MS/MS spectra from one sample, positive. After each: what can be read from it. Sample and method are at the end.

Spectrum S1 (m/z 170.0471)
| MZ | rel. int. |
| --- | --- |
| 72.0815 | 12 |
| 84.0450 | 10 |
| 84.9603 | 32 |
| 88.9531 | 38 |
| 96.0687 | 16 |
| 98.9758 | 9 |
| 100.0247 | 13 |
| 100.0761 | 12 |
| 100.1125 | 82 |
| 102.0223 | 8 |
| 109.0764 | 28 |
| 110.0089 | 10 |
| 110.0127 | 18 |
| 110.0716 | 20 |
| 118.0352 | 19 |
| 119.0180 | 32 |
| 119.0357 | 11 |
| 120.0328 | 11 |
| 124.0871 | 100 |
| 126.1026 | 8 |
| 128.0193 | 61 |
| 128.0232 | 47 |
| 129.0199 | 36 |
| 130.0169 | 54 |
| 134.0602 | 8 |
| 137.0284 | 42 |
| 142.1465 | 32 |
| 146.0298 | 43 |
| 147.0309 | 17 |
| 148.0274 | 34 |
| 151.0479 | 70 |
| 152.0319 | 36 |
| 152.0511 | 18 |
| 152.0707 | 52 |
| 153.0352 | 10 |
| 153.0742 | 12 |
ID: Small ions: 110.0716 C5H8N3+, 109.0764 C6H9N2+. Possible markers: 110.0716 (histidine immonium). No formula scored well. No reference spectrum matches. tR 0.2 min.

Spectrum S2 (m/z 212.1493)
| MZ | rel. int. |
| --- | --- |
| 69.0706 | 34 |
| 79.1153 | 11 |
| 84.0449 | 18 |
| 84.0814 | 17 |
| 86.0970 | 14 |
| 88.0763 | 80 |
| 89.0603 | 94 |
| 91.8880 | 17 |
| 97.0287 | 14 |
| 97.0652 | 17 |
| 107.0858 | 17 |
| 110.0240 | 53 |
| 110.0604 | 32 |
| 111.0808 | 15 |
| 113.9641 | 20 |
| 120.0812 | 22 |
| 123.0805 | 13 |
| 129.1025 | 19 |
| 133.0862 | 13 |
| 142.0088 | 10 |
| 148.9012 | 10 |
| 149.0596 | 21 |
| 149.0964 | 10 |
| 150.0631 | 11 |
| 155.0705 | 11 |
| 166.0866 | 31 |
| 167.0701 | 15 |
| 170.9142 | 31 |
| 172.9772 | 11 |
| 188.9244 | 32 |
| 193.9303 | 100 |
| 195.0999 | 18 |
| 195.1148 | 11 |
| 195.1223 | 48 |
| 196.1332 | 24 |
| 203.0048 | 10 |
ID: Ion formula probably C8H22NO5+. tR 0.6 min.

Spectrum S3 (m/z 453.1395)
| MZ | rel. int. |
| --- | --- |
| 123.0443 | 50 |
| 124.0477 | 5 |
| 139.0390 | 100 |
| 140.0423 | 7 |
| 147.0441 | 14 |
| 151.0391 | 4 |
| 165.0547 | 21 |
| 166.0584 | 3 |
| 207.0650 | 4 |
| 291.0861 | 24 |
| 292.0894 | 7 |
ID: Tentatively Catechin 7-O-glucopyranoside, OCC1OC(Oc2cc(O)c3c(c2)OC(c2ccc(O)c(O)c2)C(O)C3)C(O)C(O)C1O or a related isomer (C21H24O11, [M+H]+). Likely class: Flavonoids. tR 0.9 min.
Peak formulas, by exact mass: 291.0861 C15H15O6+; 207.0650 C11H11O4+; 165.0547 C9H9O3+; 147.0441 C9H7O2+; 139.0390 C7H7O3+; 123.0443 C7H7O2+
Chance of each structure for C21H24O11 [M+H]+: Catechin 7-O-glucopyranoside, OCC1OC(Oc2cc(O)c3c(c2)OC(c2ccc(O)c(O)c2)C(O)C3)C(O)C(O)C1O 0.50; Catechin-5-O-glucoside, OCC1OC(Oc2cc(O)cc3c2CC(O)C(c2ccc(O)c(O)c2)O3)C(O)C(O)C1O 0.17; Catechin 4'-O-glucopyranoside, OCC1OC(Oc2ccc(C3Oc4cc(O)cc(O)c4CC3O)cc2O)C(O)C(O)C1O 0.07; Catechin 3'-glucoside, OCC1OC(Oc2cc(C3Oc4cc(O)cc(O)c4CC3O)ccc2O)C(O)C(O)C1O 0.05; something else 0.21

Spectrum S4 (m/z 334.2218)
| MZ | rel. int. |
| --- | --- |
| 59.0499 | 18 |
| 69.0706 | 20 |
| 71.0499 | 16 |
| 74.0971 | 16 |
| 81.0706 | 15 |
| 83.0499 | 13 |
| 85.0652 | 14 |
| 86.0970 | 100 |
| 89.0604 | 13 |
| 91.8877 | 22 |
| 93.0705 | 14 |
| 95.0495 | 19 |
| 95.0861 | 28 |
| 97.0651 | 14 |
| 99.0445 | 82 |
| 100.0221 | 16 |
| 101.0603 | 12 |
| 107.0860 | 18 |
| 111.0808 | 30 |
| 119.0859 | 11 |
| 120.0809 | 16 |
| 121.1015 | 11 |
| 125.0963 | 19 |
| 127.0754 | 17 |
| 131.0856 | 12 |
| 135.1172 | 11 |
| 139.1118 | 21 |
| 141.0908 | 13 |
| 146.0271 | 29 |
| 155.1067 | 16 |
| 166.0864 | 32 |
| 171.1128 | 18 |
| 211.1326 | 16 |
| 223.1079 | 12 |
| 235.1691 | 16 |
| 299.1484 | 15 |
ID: Ion formula probably C16H32NO6+. This scan alone may not settle the call. tR 2.7 min.
Peak formulas, by exact mass: 235.1691 C15H23O2+ (loss of CH9NO4); 166.0864 C9H12NO2+; 155.1067 C9H15O2+; 141.0908 C8H13O2+; 139.1118 C9H15O+; 135.1172 C10H15+; 131.0856 C10H11+; 127.0754 C7H11O2+; 125.0963 C8H13O+; 121.1015 C9H13+; 119.0859 C9H11+; 111.0808 C7H11O+; 107.0860 C8H11+; 101.0603 C5H9O2+; 99.0445 C5H7O2+; 97.0651 C6H9O+; 95.0861 C7H11+; 95.0495 C6H7O+; 93.0705 C7H9+; 89.0604 C4H9O2+; 85.0652 C5H9O+; 83.0499 C5H7O+; 81.0706 C6H9+; 71.0499 C4H7O+; 69.0706 C5H9+; 59.0499 C3H7O+

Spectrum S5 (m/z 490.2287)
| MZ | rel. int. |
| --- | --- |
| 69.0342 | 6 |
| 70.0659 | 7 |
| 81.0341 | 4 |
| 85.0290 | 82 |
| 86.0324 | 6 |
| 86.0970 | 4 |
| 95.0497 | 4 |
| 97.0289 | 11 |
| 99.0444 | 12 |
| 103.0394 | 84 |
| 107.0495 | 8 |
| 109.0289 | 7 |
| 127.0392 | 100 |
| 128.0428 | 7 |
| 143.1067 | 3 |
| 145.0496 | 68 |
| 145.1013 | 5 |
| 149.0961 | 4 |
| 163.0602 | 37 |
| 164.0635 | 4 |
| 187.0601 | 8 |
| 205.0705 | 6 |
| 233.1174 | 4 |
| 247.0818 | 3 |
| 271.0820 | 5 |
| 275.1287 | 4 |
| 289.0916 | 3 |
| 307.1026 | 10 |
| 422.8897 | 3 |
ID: Tentatively CC(CCc1ccc(O)cc1)OC1OC(COC(=O)CC(C)(O)CC(=O)O)C(O)C(O)C1O or a related isomer (C22H32O11, [M+NH4]+). tR 2.9 min.
Peak formulas, by exact mass: 307.1026 C12H19O9+; 271.0820 C12H15O7+; 205.0705 C8H13O6+; 187.0601 C8H11O5+; 163.0602 C6H11O5+; 149.0961 C10H13O+; 145.1013 C11H13+; 145.0496 C6H9O4+; 127.0392 C6H7O3+; 109.0289 C6H5O2+; 107.0495 C7H7O+; 103.0394 C4H7O3+; 99.0444 C5H7O2+; 97.0289 C5H5O2+; 95.0497 C6H7O+; 85.0290 C4H5O2+; 81.0341 C5H5O+; 69.0342 C4H5O+
Chance of each structure for C22H32O11 [M+NH4]+: CC(CCc1ccc(O)cc1)OC1OC(COC(=O)CC(C)(O)CC(=O)O)C(O)C(O)C1O 0.24; something else 0.76

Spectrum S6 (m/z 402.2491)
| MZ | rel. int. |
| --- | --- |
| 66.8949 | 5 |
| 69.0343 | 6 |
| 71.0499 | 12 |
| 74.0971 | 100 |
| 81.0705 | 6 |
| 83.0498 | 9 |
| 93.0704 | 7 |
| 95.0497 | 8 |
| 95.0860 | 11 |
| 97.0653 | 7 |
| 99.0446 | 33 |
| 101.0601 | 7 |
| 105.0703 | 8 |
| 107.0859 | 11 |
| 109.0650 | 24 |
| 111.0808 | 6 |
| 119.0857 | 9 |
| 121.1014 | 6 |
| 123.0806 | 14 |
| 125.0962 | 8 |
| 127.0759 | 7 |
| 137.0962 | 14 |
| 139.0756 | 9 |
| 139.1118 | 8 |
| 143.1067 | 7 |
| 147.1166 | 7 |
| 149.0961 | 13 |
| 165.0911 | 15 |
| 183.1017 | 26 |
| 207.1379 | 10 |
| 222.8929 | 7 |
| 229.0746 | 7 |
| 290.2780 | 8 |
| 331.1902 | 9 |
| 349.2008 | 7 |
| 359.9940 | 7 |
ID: Ion formula probably C20H36NO7+. This ion alone may not settle the call. tR 3.5 min.
Peak formulas, by exact mass: 349.2008 C20H29O5+ (loss of 2 H2O + NH3); 331.1902 C20H27O4+ (loss of H9NO3); 207.1379 C13H19O2+; 183.1017 C10H15O3+; 165.0911 C10H13O2+; 149.0961 C10H13O+; 147.1166 C11H15+; 143.1067 C8H15O2+; 139.1118 C9H15O+; 139.0756 C8H11O2+; 137.0962 C9H13O+; 127.0759 C7H11O2+; 125.0962 C8H13O+; 123.0806 C8H11O+; 121.1014 C9H13+; 119.0857 C9H11+; 111.0808 C7H11O+; 109.0650 C7H9O+; 107.0859 C8H11+; 105.0703 C8H9+; 101.0601 C5H9O2+; 99.0446 C5H7O2+; 97.0653 C6H9O+; 95.0860 C7H11+; 95.0497 C6H7O+; 93.0704 C7H9+; 83.0498 C5H7O+; 81.0705 C6H9+; 71.0499 C4H7O+; 69.0343 C4H5O+

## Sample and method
Species: Homo sapiens
Instrument: Q Exactive
Study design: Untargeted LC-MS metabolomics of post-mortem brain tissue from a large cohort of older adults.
Material: brain tissue
Project: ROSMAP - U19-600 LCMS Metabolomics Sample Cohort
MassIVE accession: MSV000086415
